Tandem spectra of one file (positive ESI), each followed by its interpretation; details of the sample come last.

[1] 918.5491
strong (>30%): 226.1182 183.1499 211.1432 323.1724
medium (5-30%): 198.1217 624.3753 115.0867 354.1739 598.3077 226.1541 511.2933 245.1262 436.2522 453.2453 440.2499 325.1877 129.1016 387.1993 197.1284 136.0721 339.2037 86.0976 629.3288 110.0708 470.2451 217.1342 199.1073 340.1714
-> Fragments with one fitting formula: 115.0867 C5H11N2O+, 110.0708 C5H8N3+. Formula: undetermined. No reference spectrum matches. Eluted at 299 s.

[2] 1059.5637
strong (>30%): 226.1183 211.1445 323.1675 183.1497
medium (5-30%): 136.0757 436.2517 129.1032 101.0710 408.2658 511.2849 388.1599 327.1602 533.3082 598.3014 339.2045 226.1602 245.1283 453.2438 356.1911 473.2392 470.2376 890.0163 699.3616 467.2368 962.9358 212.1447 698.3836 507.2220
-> Fragments with one fitting formula: 136.0757 C8H10NO+, 101.0710 C4H9N2O+. Formula: undetermined. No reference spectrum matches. Eluted at 300 s.

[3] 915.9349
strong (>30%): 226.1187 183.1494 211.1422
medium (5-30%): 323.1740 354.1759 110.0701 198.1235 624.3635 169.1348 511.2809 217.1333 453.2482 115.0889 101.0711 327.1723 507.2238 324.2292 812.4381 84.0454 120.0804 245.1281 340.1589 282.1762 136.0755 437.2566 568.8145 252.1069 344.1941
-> Fragments with one fitting formula: 120.0804 C8H10N+, 101.0711 C4H9N2O+. Formula: undetermined. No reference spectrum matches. Eluted at 300 s.

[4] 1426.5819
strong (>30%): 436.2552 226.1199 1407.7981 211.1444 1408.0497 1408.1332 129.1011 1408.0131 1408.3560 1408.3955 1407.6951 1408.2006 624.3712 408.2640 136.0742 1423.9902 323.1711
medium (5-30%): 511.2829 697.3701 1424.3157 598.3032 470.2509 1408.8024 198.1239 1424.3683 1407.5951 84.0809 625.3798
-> Fragments with one fitting formula: 84.0809 C5H10N+. Formula: undetermined. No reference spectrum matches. Eluted at 301 s.

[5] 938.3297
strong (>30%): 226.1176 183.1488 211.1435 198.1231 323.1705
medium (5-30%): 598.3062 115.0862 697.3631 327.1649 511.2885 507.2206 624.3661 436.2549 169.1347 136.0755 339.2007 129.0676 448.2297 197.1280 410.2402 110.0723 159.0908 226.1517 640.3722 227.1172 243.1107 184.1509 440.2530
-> Fragments with one fitting formula: 159.0908 C10H11N2+, 115.0862 C5H11N2O+. Formula: undetermined. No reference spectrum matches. Eluted at 303 s.

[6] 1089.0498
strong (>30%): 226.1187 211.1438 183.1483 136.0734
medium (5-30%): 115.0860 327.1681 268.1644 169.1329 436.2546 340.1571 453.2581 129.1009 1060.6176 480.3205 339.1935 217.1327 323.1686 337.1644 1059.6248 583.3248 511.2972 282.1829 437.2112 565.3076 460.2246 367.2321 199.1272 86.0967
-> Ion formula probably C70H138NO6+. Eluted at 304 s.

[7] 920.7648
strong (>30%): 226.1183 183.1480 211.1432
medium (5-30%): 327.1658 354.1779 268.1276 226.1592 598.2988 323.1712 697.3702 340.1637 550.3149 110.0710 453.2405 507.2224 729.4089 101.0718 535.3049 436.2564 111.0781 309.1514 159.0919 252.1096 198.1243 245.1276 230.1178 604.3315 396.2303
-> Fragments with one fitting formula: 159.0919 C10H11N2+, 110.0710 C5H8N3+. Formula: undetermined. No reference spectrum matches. Eluted at 312 s.

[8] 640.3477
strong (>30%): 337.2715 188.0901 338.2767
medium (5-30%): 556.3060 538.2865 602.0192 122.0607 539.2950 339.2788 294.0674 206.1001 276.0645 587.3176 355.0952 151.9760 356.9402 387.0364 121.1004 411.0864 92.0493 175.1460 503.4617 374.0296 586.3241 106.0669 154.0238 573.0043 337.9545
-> Ion formula probably C29H55NO12P+. A better scan would help confirm this. Eluted at 368 s.

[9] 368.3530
strong (>30%): 309.2792 [C20H37O2+ (loss of C3H9N)]
medium (5-30%): 310.2819 189.0013 303.1851 174.9871 177.0012 159.0320 368.3578 125.0079
weak (<5%): 118.9676 137.0411 215.0197 95.0853 [C7H11+] 150.9869 144.9972 351.2043 145.0142 157.0170 163.9899 163.0068 170.9983 222.9824 247.0607 303.1252 150.9565 217.0254 148.9595 321.1646
-> Ion formula probably C23H46NO2+. Confidence 0.63. Eluted at 467 s.

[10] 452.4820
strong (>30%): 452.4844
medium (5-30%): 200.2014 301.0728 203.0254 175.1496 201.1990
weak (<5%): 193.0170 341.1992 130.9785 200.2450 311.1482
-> Ion formula probably C30H62NO+. Eluted at 689 s.

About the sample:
Organism or sample type: Homo sapiens
MS platform: maXis
Study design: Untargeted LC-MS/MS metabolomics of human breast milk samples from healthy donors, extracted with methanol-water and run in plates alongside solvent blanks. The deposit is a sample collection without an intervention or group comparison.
Sample metadata: extract: methanol-water (4:1); clinical group: healthy; method: positive ESI, C18 RP-UPLC, maXis Impact, 5 uL injection; material: breast milk
